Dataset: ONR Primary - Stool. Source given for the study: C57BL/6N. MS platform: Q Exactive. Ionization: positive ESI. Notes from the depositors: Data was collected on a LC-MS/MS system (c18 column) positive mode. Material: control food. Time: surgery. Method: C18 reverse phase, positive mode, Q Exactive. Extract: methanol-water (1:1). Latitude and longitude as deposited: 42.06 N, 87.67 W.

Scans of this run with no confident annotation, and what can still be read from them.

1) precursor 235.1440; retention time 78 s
70.0653 49 C4H8N+; 72.0810 122 C4H10N+; 89.1074 95 C4H13N2+; 90.0548 137 C3H8NO2+; 91.0544 18;
108.0554 47; 119.0492 27; 120.0807 101 C8H10N+; 121.0643 16; 123.0790 23;
147.0439 999 C9H7O2+ (loss of C4H12N2); 148.0470 29; 172.1111 19; 177.0535 17; 188.0710 22;
189.0545 17; 190.1223 139 C12H16NO+ (loss of CH3NO); 194.9973 27; 198.1131 20; 213.0064 101;
218.1176 171 C13H16NO2+ (loss of NH3); 235.1442 446 precursor
Annotation: Tentatively Coumaroyl putrescin, NCCCCNC(=O)C=Cc1ccc(O)cc1 or a related isomer (C13H18N2O2, [M+H]+). Likely class: Cinnamic acids and derivatives.
Structure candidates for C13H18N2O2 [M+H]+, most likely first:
  Coumaroyl putrescin, NCCCCNC(=O)C=Cc1ccc(O)cc1, p=29%
  something else, p=71%

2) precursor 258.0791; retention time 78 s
60.0811 37; 70.0654 40; 72.0809 57 C4H10N+; 84.0810 74 C5H10N+; 86.0964 186 C5H12N+;
87.0263 37; 104.1069 999; 111.0740 33; 124.9996 66; 126.0548 240 C6H8NO2+;
133.0315 192 C5H9O2S+; 140.0690 48; 142.0317 63 C6H8NOS+; 164.0703 699 C9H10NO2+ (loss of C2H6O2S); 164.8146 33;
166.0474 35; 168.0650 38; 184.0738 67; 194.9973 40; 212.0732 174 C10H14NO2S+ (loss of CH2O2);
240.0186 72; 258.0795 953 precursor
Annotation: Ion C11H16NO4S+, likely [M+H]+ of C11H15NO4S; structure open.
Structure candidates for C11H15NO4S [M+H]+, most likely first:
  CSCCC(C(=O)O)n1c(C)cc(O)cc1=O, p=28%
  CSCCC(C(=O)O)n1ccc(=O)c(O)c1C, p=8%
  something else, p=64%

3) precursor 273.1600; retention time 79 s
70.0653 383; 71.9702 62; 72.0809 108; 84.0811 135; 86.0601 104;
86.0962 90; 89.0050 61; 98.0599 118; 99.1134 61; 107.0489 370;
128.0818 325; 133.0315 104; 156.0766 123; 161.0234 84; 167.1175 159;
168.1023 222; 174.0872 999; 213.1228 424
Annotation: Fragments with one fitting formula: 168.1023 C9H14NO2+, 167.1175 C9H15N2O+, 107.0489 C7H7O+, 98.0599 C5H8NO+, 86.0962 C5H12N+, 86.0601 C4H8NO+, 84.0811 C5H10N+, 72.0809 C4H10N+, 70.0653 C4H8N+.

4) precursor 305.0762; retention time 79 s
70.0290 27; 88.0392 19; 116.0493 153 C8H6N+; 144.0442 337 C9H6NO+; 144.0806 58 C10H10N+;
162.0548 23; 170.0598 27; 172.0391 999 C10H6NO2+; 173.0425 53; 173.0708 20;
187.0863 110 C11H11N2O+; 189.0655 86 C10H9N2O2+; 190.0496 508 C10H8NO3+; 191.0526 20; 199.0498 121 C11H7N2O2+;
201.0666 33; 215.0814 213 C12H11N2O2+ (loss of C2H2O4); 241.0607 56 C13H9N2O3+ (loss of CH2O2 + H2O); 245.0556 28; 259.0708 22;
287.0664 61 C14H11N2O5+ (loss of H2O); 305.0761 672 precursor
Annotation: Tentatively 2-(2-oxo-1,2-dihydroquinoline-4-carboxamido)succinic acid, O=C(O)CC(NC(=O)c1cc(O)nc2ccccc12)C(=O)O or a related isomer (C14H12N2O6, [M+H]+). Likely class: Carboxylic acids and derivatives.
Structure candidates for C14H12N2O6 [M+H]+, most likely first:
  2-(2-oxo-1,2-dihydroquinoline-4-carboxamido)succinic acid, O=C(O)CC(NC(=O)c1cc(O)nc2ccccc12)C(=O)O, p=30%
  something else, p=70%

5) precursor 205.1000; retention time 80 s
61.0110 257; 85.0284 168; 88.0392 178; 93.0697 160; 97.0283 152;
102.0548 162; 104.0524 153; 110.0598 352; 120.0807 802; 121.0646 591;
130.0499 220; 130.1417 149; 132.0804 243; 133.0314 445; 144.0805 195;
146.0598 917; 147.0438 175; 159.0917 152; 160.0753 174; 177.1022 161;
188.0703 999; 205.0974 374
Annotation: Fragments with one fitting formula: 102.0548 C4H8NO2+, 88.0392 C3H6NO2+, 85.0284 C4H5O2+.

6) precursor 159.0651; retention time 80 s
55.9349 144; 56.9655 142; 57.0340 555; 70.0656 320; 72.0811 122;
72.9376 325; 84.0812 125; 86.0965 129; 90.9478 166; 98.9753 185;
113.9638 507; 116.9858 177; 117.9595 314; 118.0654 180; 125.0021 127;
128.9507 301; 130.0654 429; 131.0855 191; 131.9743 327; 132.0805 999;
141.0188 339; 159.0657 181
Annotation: Fragments with one fitting formula: 57.0340 C3H5O+.

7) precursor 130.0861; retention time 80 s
56.0498 33; 56.9651 28; 58.0656 27; 70.0653 60 C4H8N+ (loss of C2H4O2); 70.9421 51;
71.0493 39; 71.9295 59; 72.0811 51 C4H10N+ (loss of C2H2O2); 72.9373 33; 74.0965 27;
84.0444 695 C4H6NO+ (loss of C2H6O); 84.0808 999 C5H10N+ (loss of CH2O2); 85.0841 32; 86.0058 34; 89.9398 41;
97.0076 94; 103.0541 161; 107.9502 56; 112.1120 226; 113.1152 24;
125.9609 71; 130.0861 328 precursor
Annotation: Ion C6H12NO2+, likely [M+H]+ of C6H11NO2; structure open. This scan alone may not settle the call.
Structure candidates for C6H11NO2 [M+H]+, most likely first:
  Pipecolic acid, O=C(O)C1CCCCN1, p=6%
  2-imino-3-methylpentanoic acid, CCC(C)C(=N)C(=O)O, p=5%
  2-iminohexanoic acid, CCCCC(=N)C(=O)O, p=4%
  something else, p=85%

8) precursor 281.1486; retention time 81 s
69.0701 12; 70.0653 41 C4H8N+; 84.0807 45 C5H10N+; 86.0964 24 C5H12N+; 88.0759 13;
91.0541 19 C7H7+; 96.0441 54 C5H6NO+; 99.0437 13; 105.1023 12; 112.1122 76 C7H14N+;
120.0802 45 C8H10N+; 136.0616 21; 136.0759 25 C8H10NO+; 145.0281 27 C9H5O2+; 147.0914 351 C9H11N2+;
162.0403 13; 165.0542 18 C9H9O3+; 166.0858 15 C9H12NO2+; 177.0545 212 C10H9O3+; 235.1060 12;
263.1400 27; 281.1491 999 precursor
Annotation: Tentative composition C14H21N2O4+. This scan alone may not settle the call.
